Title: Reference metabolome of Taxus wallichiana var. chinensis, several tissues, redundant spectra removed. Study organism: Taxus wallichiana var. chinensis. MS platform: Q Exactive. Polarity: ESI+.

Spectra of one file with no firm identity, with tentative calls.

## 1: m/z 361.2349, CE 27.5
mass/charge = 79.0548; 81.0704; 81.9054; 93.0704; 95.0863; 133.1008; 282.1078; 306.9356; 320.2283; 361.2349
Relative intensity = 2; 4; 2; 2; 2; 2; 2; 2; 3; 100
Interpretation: C20H34NaO4+; most likely C20H34O4 as [M+Na]+. No structure assigned.

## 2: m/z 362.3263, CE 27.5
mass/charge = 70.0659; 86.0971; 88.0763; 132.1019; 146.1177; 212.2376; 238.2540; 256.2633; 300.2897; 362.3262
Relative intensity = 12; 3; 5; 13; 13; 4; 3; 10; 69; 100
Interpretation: [M+H]+ of C20H43NO4; a weak lead is CCCCCCCCCCCCN(CCOCCO)CCOCCO or something close to it.
Peak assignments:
362.3262: precursor
300.2897: C18H38NO2+ loss of C2H6O2
256.2633: C16H34NO+
212.2376: C14H30N+
146.1177: C7H16NO2+
132.1019: C6H14NO2+
88.0763: C4H10NO+
86.0971: C5H12N+
70.0659: C4H8N+
Ranked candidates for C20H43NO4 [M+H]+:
CCCCCCCCCCCCN(CCOCCO)CCOCCO: 55%
none of these: 45%

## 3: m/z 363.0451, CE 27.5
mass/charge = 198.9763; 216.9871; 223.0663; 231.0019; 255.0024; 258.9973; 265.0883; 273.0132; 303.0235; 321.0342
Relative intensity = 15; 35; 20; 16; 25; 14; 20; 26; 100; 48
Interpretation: Precursor loses C2H2O to 321.0342, C2H4O2 to 303.0235, C5H8O4 to 231.0019, C6H10O4 to 216.9871. No formula scored well. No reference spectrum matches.

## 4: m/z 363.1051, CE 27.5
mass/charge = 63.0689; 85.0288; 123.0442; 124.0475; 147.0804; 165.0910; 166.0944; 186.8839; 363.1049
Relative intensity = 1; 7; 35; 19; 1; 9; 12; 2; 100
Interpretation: Low-mass fragments fit 123.0442 C7H7O2+, 85.0288 C4H5O2+. No formula scored well. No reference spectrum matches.

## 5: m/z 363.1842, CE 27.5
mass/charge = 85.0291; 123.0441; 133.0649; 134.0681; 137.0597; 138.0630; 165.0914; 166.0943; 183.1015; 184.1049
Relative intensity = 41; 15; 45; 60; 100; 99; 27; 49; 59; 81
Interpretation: Low-mass fragments fit 165.0914 C10H13O2+, 123.0441 C7H7O2+. No formula scored well. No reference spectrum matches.

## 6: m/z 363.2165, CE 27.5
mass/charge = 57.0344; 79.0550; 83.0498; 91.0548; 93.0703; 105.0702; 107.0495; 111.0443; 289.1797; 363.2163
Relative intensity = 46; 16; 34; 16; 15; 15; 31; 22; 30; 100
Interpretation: Best ion formula, uncertain: C21H31O5+.
Peak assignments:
363.2163: precursor
289.1797: C18H25O3+ loss of C3H6O2
111.0443: C6H7O2+
107.0495: C7H7O+
105.0702: C8H9+
93.0703: C7H9+
91.0548: C7H7+
83.0498: C5H7O+
79.0550: C6H7+
57.0344: C3H5O+

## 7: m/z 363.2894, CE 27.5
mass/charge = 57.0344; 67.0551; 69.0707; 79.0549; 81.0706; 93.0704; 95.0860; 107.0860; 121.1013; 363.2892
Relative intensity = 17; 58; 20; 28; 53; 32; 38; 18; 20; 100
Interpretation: C23H39O3+; most likely C23H40O4 as [M+H-H2O]+. No structure assigned.
Peak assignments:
363.2892: precursor
121.1013: C9H13+
107.0860: C8H11+
95.0860: C7H11+
93.0704: C7H9+
81.0706: C6H9+
79.0549: C6H7+
69.0707: C5H9+
67.0551: C5H7+
57.0344: C3H5O+

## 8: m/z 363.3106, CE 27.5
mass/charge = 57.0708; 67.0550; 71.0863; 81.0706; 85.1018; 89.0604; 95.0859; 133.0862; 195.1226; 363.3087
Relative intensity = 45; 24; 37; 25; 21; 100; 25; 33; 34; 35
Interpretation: [M+H]+ of C20H42O5; a weak lead is 3,6,9,12-Tetraoxatetracosan-1-ol, CCCCCCCCCCCCOCCOCCOCCOCCO or something close to it.
Peak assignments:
363.3087: precursor
195.1226: C8H19O5+
95.0859: C7H11+
85.1018: C6H13+
81.0706: C6H9+
71.0863: C5H11+
67.0550: C5H7+
57.0708: C4H9+
Ranked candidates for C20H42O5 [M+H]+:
3,6,9,12-Tetraoxatetracosan-1-ol, CCCCCCCCCCCCOCCOCCOCCOCCO: 61%
2-[2-[2-[2-(3-methylundecoxy)ethoxy]ethoxy]ethoxy]ethanol, CCCCCCCCC(C)CCOCCOCCOCCOCCO: 4%
2-[2-[2-[2-(5-methylundecoxy)ethoxy]ethoxy]ethoxy]ethanol, CCCCCCC(C)CCCCOCCOCCOCCOCCO: 3%
none of these: 32%

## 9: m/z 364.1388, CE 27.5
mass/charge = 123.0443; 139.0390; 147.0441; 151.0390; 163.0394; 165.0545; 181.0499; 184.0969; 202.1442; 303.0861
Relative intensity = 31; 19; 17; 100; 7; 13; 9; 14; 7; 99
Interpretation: Best ion formula, uncertain: C18H22NO7+.
Peak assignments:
303.0861: C16H15O6+ loss of C2H7NO
184.0969: C9H14NO3+
181.0499: C9H9O4+
165.0545: C9H9O3+
163.0394: C9H7O3+
151.0390: C8H7O3+
147.0441: C9H7O2+
139.0390: C7H7O3+
123.0443: C7H7O2+

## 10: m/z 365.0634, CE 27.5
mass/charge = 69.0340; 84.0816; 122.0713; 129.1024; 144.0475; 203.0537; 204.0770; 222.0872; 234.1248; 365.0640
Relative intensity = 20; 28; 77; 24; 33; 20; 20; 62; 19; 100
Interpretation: Low-mass fragments fit 129.1024 C6H13N2O+, 122.0713 C6H8N3+, 69.0340 C4H5O+. No formula scored well. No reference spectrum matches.

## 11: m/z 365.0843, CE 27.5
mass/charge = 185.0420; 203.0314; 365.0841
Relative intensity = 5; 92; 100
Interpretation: [M+Na]+ of C15H18O9; a weak lead is Caffeic acid hexoside, O=C(C=Cc1ccc(O)c(O)c1)OC1OC(CO)C(O)C(O)C1O or something close to it.
Peak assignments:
365.0841: precursor
203.0314: C9H8NaO4+
185.0420: C6H10NaO5+
Ranked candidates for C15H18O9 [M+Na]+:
Caffeic acid hexoside, O=C(C=Cc1ccc(O)c(O)c1)OC1OC(CO)C(O)C(O)C1O: 61%
COc1cc2c(c(OC3OC(CO)C(O)C(O)C3O)c1)OC(=O)C2: 5%
O=C1CCc2ccc(O)c(OC3OC(CO)C(O)C(O)C3O)c2O1: 4%
COc1cc2c(c(OC3OC(CO)C(O)C(O)C3O)c1)C(=O)OC2: 3%
none of these: 27%

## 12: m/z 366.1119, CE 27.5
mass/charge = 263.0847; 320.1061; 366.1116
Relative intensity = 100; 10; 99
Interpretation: C16H20N3O5S+; most likely C16H19N3O5S as [M+H]+. No structure assigned.
Peak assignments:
366.1116: precursor
320.1061: C15H18N3O3S+ loss of CH2O2
263.0847: C13H15N2O2S+

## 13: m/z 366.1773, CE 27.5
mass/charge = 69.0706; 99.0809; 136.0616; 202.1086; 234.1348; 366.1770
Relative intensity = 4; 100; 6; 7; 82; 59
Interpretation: C16H24N5O5+; most likely C16H23N5O5 as [M+H]+. No structure assigned.
Peak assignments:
366.1770: precursor
234.1348: C11H16N5O+
136.0616: C5H6N5+
99.0809: C6H11O+
69.0706: C5H9+
Ranked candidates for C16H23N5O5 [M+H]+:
COC1CCCC1Nc1ncnc2c1ncn2C1OC(CO)C(O)C1O: 26%
1 -Methylzeatin riboside, CC(=CC(C)Nc1ncnc2c1ncn2C1OC(CO)C(O)C1O)CO: 15%
OCC1OC(n2cnc3c(NC4CCCCC4O)ncnc32)C(O)C1O: 8%
OCC1OC(n2cnc3c(NCC4CCCCO4)ncnc32)C(O)C1O: 5%
CC1CCCC1(O)Nc1ncnc2c1ncn2C1OC(CO)C(O)C1O: 4%
none of these: 42%

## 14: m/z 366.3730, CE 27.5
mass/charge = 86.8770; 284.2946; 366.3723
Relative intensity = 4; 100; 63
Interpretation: C24H48NO+; most likely C24H47NO as [M+H]+. No structure assigned.
Peak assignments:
366.3723: precursor
284.2946: C18H38NO+ loss of C6H10
Ranked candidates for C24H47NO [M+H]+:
N-cyclohexyloctadecanamide, CCCCCCCCCCCCCCCCCC(=O)NC1CCCCC1: 28%
N-(3-ethylcyclobutyl)octadecanamide, CCCCCCCCCCCCCCCCCC(=O)NC1CC(CC)C1: 4%
none of these: 68%

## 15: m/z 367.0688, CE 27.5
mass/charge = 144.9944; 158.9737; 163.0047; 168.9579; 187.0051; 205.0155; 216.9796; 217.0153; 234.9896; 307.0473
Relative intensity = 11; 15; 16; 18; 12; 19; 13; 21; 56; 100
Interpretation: Precursor loses C2H4O2 to 307.0473, C6H10O5 to 205.0155, C6H12O6 to 187.0051. No formula scored well. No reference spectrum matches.
